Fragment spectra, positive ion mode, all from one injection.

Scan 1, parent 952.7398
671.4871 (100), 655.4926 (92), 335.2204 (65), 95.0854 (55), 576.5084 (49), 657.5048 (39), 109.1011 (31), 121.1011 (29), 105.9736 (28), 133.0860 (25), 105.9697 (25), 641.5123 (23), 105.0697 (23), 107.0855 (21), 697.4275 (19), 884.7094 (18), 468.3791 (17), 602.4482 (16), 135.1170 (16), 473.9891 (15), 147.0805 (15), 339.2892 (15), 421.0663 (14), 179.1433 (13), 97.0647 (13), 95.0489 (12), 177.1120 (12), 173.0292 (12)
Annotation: Fragments with one fitting formula: 109.1011 C8H13+, 107.0855 C8H11+, 105.0697 C8H9+, 97.0647 C6H9O+, 95.0854 C7H11+, 95.0489 C6H7O+. No formula scored well. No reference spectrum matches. Retention time: 474 s. Energy setting: 35.

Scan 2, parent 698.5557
549.4875 (100, C35H65O4+ (C5H11NO4 lost)), 313.2739 (19, C19H37O3+), 311.2586 (15, C19H35O3+), 427.3054 (13, C24H43O6+), 95.0856 (12, C7H11+), 87.0441 (11, C4H7O2+), 339.2896 (10, C21H39O3+), 285.2431 (9, C17H33O3+), 425.2904 (9, C24H41O6+), 89.0598 (9), 81.0701 (8, C6H9+), 453.3208 (7, C26H45O6+), 83.0856 (7, C6H11+), 399.2743 (6, C22H39O6+), 109.1012 (6, C8H13+), 115.0390 (5, C5H7O3+), 97.1012 (5, C7H13+), 121.1013 (4), 123.1171 (4), 523.4675 (4), 133.0863 (4), 135.1168 (4), 521.4581 (3), 635.4824 (3), 85.1012 (3), 455.3737 (3), 425.3235 (3), 663.5596 (3)
Annotation: Best ion formula, uncertain: C40H76NO8+. Retention time: 473 s. Energy setting: 35.

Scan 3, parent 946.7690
293.2110 (100, C18H29O3+), 629.4774 (82, C39H65O6+), 631.4933 (67, C39H67O6+), 617.5135 (44, C39H69O5+), 601.5195 (41, C39H69O4+), 877.7263 (33), 95.0853 (27, C7H11+), 615.4980 (27, C39H67O5+), 277.2162 (21, C18H29O2+), 109.1010 (18, C8H13+), 339.2895 (15, C21H39O3+), 893.7231 (15, C57H97O7+ (2 H2O + NH3 lost)), 599.5035 (14, C39H67O4+), 613.4818 (14, C39H65O5+), 121.1010 (14), 135.1166 (13), 261.2213 (12, C18H29O+), 597.4883 (12, C39H65O4+), 107.0853 (12, C8H11+), 275.2005 (12, C18H27O2+), 279.2317 (11, C18H31O2+), 589.4830 (10, C37H65O5+), 533.4194 (10, C33H57O5+), 491.3734 (10, C30H51O5+), 587.4670 (10, C37H63O5+), 611.4662 (9), 911.7282 (9, C57H99O8+ (H2O + NH3 lost)), 131.0854 (9, C10H11+)
Annotation: Best ion formula, uncertain: C57H104NO9+. Retention time: 475 s. Energy setting: 35.

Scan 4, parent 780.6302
745.5922 (100), 170.1173 (90, C9H16NO2+), 575.4997 (89, C37H67O4+), 117.1383 (67), 227.1275 (59, C12H19O4+), 100.1118 (50), 509.3772 (46), 576.5068 (41), 507.3683 (37, C30H51O6+), 95.0853 (35, C7H11+), 483.3592 (34), 125.0958 (33, C8H13O+), 107.0853 (31, C8H11+), 603.5357 (30, C39H71O4+ (C7H15NO4 lost)), 508.3708 (30), 482.3546 (29), 489.3583 (28), 97.1010 (27, C7H13+), 481.3151 (27, C27H45O7+), 481.3522 (27, C28H49O6+), 339.2895 (26, C21H39O3+), 228.1307 (25), 311.2580 (24, C19H35O3+), 171.1207 (23), 577.5164 (22, C37H69O4+), 109.1009 (20, C8H13+), 313.2737 (19, C19H37O3+), 549.4866 (19, C35H65O4+)
Annotation: Best ion formula, uncertain: C46H86NO8+. Retention time: 477 s. Energy setting: 35.

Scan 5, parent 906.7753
825.6952 (100, C53H93O6+ (C2H11NO2 lost)), 547.4721 (55, C35H63O4+), 853.7181 (46), 95.0853 (34, C7H11+), 135.1167 (21), 549.4859 (21, C35H65O4+), 109.1009 (20, C8H13+), 339.2895 (20, C21H39O3+), 121.1010 (18), 575.5042 (17, C37H67O4+), 521.4558 (16, C33H61O4+), 93.0696 (16, C7H9+), 543.4417 (16), 573.4879 (16, C37H65O4+), 107.0853 (15, C8H11+), 133.0858 (15), 313.2732 (14, C19H37O3+), 545.4567 (13, C35H61O4+), 149.1321 (13, C11H17+), 465.3566 (13, C28H49O5+), 133.1010 (12), 601.5175 (12, C39H69O4+), 311.2579 (12, C19H35O3+), 119.0853 (11, C9H11+), 603.5368 (11), 161.1322 (11, C12H17+), 889.6768 (11), 589.4825 (10, C37H65O5+)
Annotation: Best ion formula, uncertain: C55H104NO8+. The spectrum may be mixed. Retention time: 474 s. Energy setting: 35.

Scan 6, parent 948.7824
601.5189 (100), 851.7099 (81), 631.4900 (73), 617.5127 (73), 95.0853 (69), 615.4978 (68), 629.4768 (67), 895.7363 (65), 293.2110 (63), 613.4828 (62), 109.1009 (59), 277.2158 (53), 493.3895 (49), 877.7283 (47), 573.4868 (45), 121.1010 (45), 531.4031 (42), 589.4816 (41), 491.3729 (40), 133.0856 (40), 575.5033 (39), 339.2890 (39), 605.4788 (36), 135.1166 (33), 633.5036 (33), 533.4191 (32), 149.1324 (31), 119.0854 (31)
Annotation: Fragments with one fitting formula: 149.1324 C11H17+, 119.0854 C9H11+, 109.1009 C8H13+, 95.0853 C7H11+. No formula scored well. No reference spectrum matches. Retention time: 474 s. Energy setting: 35.

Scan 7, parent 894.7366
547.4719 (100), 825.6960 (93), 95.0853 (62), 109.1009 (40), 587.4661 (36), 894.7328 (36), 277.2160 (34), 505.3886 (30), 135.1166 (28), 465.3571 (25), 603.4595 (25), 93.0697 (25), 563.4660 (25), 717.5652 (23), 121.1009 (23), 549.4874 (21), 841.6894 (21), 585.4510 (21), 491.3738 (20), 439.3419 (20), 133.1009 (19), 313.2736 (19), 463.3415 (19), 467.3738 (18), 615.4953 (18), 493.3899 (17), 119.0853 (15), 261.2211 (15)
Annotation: Fragments with one fitting formula: 119.0853 C9H11+, 109.1009 C8H13+, 95.0853 C7H11+, 93.0697 C7H9+. No formula scored well. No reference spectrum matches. Retention time: 477 s. Energy setting: 35.

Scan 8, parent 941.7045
853.6141 (100, C50H86NaO9+ (C5H12O lost)), 941.7037 (79, C55H98NaO10+ (precursor)), 835.6047 (37), 765.5267 (37), 923.6925 (25, C55H96NaO9+ (H2O lost)), 701.4958 (22), 713.4962 (15, C41H70NaO8+), 629.4742 (14), 740.5909 (11), 541.3852 (11), 683.4863 (11, C40H68NaO7+), 335.2189 (10, C18H32NaO4+), 611.4630 (9), 905.6808 (9), 811.5718 (9), 95.0853 (7, C7H11+), 823.6047 (6, C49H84NaO8+ (C6H14O2 lost)), 597.3748 (6, C34H54NaO7+), 592.4999 (6), 671.4844 (6), 317.2087 (6, C18H30NaO3+), 684.4941 (6), 247.1300 (5, C13H20NaO3+), 753.5252 (5, C44H74NaO8+ (C11H24O2 lost)), 579.3654 (5), 461.3592 (4, C27H50NaO4+), 781.5220 (4), 109.1009 (4, C8H13+)
Annotation: Best ion formula, uncertain: C55H98NaO10+. This spectrum alone may not be enough to confirm it. Retention time: 477 s. Energy setting: 35.

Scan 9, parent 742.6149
683.4983 (100), 439.3782 (48, C27H51O4+), 313.2737 (37, C19H37O3+), 577.5177 (36, C37H69O4+ (C6H15NO4 lost)), 435.3463 (36), 551.5020 (28, C35H67O4+ (C8H17NO4 lost)), 411.3474 (27, C25H47O4+), 547.4724 (25), 549.4875 (24, C35H65O4+ (C8H19NO4 lost)), 451.3422 (24), 146.9816 (21), 95.0853 (19, C7H11+), 563.4655 (18), 109.1010 (18, C8H13+), 339.2898 (17, C21H39O3+), 89.0595 (16), 537.5255 (14, C35H69O3+), 311.2575 (13, C19H35O3+), 85.1010 (13, C6H13+), 311.2922 (13), 86.0963 (11), 491.4110 (10), 591.4981 (10), 426.9973 (10), 133.1009 (10), 87.0438 (9, C4H7O2+), 579.7003 (9), 249.8833 (9)
Annotation: Best ion formula, uncertain: C43H84NO8+. A better scan would help confirm this. Retention time: 476 s. Energy setting: 35.

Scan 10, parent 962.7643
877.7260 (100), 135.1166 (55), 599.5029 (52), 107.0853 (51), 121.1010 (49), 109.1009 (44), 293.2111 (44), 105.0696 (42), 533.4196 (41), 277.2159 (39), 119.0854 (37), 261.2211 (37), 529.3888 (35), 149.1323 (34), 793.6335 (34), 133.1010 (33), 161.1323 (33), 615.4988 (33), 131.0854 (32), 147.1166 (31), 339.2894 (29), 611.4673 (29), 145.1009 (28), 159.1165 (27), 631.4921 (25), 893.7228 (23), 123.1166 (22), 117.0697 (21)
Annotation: Fragments with one fitting formula: 161.1323 C12H17+, 159.1165 C12H15+, 149.1323 C11H17+, 147.1166 C11H15+, 145.1009 C11H13+, 131.0854 C10H11+, 123.1166 C9H15+, 119.0854 C9H11+, 117.0697 C9H9+, 109.1009 C8H13+, 107.0853 C8H11+, 105.0696 C8H9+. No formula scored well. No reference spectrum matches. Retention time: 476 s. Energy setting: 35.

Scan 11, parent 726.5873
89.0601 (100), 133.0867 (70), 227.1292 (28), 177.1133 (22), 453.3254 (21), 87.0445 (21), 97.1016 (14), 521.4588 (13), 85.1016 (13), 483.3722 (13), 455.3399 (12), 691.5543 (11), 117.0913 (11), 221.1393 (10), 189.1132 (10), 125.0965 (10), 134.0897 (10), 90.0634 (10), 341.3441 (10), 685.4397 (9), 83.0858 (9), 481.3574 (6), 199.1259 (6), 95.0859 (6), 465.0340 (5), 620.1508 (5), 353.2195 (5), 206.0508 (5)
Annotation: Fragments with one fitting formula: 125.0965 C8H13O+, 117.0913 C6H13O2+, 97.1016 C7H13+, 95.0859 C7H11+, 89.0601 C4H9O2+, 87.0445 C4H7O2+, 85.1016 C6H13+, 83.0858 C6H11+. Commonly read as 89.0601 (polyethylene glycol unit), though other structures fit. No formula scored well. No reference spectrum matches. The spectrum may be mixed. Retention time: 473 s. Energy setting: 35.

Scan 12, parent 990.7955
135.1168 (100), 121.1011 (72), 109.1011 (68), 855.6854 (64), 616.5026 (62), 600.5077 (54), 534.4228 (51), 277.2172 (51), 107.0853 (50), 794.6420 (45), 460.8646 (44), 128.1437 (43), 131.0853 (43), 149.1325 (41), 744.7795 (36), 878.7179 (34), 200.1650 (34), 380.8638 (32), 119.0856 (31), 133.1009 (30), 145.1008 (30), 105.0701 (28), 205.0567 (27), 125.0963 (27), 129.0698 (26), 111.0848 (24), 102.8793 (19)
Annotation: Fragments with one fitting formula: 149.1325 C11H17+, 145.1008 C11H13+, 131.0853 C10H11+, 129.0698 C10H9+, 128.1437 C8H18N+, 125.0963 C8H13O+, 119.0856 C9H11+, 109.1011 C8H13+, 107.0853 C8H11+, 105.0701 C8H9+. No formula scored well. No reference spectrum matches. Retention time: 476 s. Energy setting: 35.

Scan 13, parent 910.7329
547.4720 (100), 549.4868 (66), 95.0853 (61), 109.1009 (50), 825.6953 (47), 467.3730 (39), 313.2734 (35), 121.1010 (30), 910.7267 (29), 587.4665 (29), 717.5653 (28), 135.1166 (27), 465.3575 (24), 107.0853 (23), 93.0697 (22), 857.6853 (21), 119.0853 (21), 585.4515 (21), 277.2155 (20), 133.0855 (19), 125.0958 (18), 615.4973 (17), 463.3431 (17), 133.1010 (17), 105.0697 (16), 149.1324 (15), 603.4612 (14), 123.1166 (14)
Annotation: Fragments with one fitting formula: 149.1324 C11H17+, 125.0958 C8H13O+, 123.1166 C9H15+, 119.0853 C9H11+, 109.1009 C8H13+, 107.0853 C8H11+, 105.0697 C8H9+, 95.0853 C7H11+, 93.0697 C7H9+. No formula scored well. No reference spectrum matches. Retention time: 475 s. Energy setting: 35.

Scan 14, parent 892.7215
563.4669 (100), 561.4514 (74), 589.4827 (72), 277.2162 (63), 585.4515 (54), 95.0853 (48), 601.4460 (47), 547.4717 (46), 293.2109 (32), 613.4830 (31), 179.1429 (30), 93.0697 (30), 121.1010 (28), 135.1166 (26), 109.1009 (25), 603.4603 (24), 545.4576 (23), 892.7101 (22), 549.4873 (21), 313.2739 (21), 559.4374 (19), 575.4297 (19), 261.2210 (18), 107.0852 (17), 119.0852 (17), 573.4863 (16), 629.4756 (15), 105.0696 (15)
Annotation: Fragments with one fitting formula: 119.0852 C9H11+, 109.1009 C8H13+, 107.0852 C8H11+, 105.0696 C8H9+, 95.0853 C7H11+, 93.0697 C7H9+. No formula scored well. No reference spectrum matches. Retention time: 474 s. Energy setting: 35.

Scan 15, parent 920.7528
851.7110 (100), 293.2106 (86, C18H29O3+), 629.4769 (76), 591.4971 (44, C37H67O5+), 605.4764 (44, C37H65O6+), 573.4874 (43, C37H65O4+), 95.0852 (43, C7H11+), 589.4816 (41, C37H65O5+), 109.1008 (32, C8H13+), 575.5026 (32, C37H67O4+), 277.2157 (32, C18H29O2+), 135.1164 (27), 121.1008 (24), 93.0695 (21, C7H9+), 261.2208 (20, C18H29O+), 107.0852 (20, C8H11+), 133.1008 (19), 119.0851 (18, C9H11+), 867.7052 (18, C55H95O7+ (2 H2O + NH3 lost)), 149.1321 (17, C11H17+), 105.0695 (16, C8H9+), 597.4860 (16), 613.4809 (15), 465.3576 (15, C28H49O5+), 145.1006 (14, C11H13+), 161.1321 (14, C12H17+), 123.1164 (13, C9H15+), 279.2309 (13, C18H31O2+)
Annotation: Best ion formula, uncertain: C55H102NO9+. Retention time: 473 s. Energy setting: 35.

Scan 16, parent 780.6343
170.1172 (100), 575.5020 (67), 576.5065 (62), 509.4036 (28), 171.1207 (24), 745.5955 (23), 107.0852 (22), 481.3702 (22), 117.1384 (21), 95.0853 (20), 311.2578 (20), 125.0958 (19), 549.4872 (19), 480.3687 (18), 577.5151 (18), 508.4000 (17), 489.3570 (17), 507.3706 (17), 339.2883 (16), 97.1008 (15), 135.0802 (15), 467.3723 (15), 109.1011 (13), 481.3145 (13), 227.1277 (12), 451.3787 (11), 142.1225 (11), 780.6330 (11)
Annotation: Neutral losses: H2O + NH3 to 745.5955. Fragments with one fitting formula: 170.1172 C9H16NO2+, 142.1225 C8H16NO+, 135.0802 C9H11O+, 125.0958 C8H13O+, 117.1384 C6H17N2+, 109.1011 C8H13+, 107.0852 C8H11+, 97.1008 C7H13+, 95.0853 C7H11+. No formula scored well. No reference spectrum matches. Retention time: 473 s. Energy setting: 35.

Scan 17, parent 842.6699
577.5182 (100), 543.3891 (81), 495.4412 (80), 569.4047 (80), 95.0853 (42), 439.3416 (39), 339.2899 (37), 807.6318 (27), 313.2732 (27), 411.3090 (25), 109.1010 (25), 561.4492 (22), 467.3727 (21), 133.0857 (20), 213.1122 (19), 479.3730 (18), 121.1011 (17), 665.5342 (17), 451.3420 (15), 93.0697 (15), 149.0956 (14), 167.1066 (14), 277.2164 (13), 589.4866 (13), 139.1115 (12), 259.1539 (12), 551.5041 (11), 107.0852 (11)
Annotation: Fragments with one fitting formula: 139.1115 C9H15O+, 109.1010 C8H13+, 107.0852 C8H11+, 95.0853 C7H11+, 93.0697 C7H9+. No formula scored well. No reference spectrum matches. The spectrum may be mixed. Retention time: 475 s. Energy setting: 35.

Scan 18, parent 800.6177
577.5184 (100, C37H69O4+), 184.0729 (28, C5H15NO4P+), 313.2734 (25, C19H37O3+), 89.0594 (25), 133.0855 (21), 339.2898 (16, C21H39O3+), 468.3766 (14), 469.3791 (13, C28H54O3P+), 483.3317 (12), 109.1008 (10, C8H13+), 509.3470 (9), 95.0852 (9, C7H11+), 177.1116 (9), 87.0439 (7, C4H7O2+), 593.5042 (6, C37H70O3P+), 800.6060 (5, C45H87NO8P+ (precursor)), 97.1010 (5, C7H13+), 173.1162 (4), 330.3735 (4), 131.0699 (4), 185.0773 (4), 125.0593 (4), 245.1015 (4), 111.1163 (4), 446.8789 (3), 97.0644 (3), 592.5005 (3), 498.4086 (3)
Annotation: Best ion formula, uncertain: C45H87NO8P+. Retention time: 477 s. Energy setting: 35.

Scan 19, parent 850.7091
559.4354 (100), 535.4353 (58, C33H59O5+), 563.4661 (52, C35H63O5+), 519.4402 (34, C33H59O4+), 547.4716 (32, C35H63O4+), 95.0853 (31, C7H11+), 587.4664 (28), 575.5014 (21, C37H67O4+), 109.1008 (20, C8H13+), 615.4984 (19), 93.0696 (19, C7H9+), 135.1167 (19), 603.5325 (19, C39H71O4+), 601.5195 (17, C39H69O4+), 573.4865 (17, C37H65O4+), 97.1010 (16, C7H13+), 121.1010 (16), 313.2737 (15, C19H37O3+), 339.2892 (15, C21H39O3+), 277.2160 (14, C18H29O2+), 107.0853 (14, C8H11+), 149.1321 (13, C11H17+), 561.4475 (13), 155.1063 (13, C9H15O2+), 832.6837 (13), 105.0699 (12, C8H9+), 766.3915 (11), 235.2050 (10, C16H27O+)
Annotation: Best ion formula, uncertain: C51H96NO8+. Retention time: 474 s. Energy setting: 35.

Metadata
Sample origin: Homo sapiens
MS platform: Obitrap ID-X Tribrid
Clinical group: deceased body donor
Decomposition stage: Skeletonised
Method: reversed-phase C18, positive ESI, lipidomics
Time: 872 days post-mortem
Material: tibial bone
Project: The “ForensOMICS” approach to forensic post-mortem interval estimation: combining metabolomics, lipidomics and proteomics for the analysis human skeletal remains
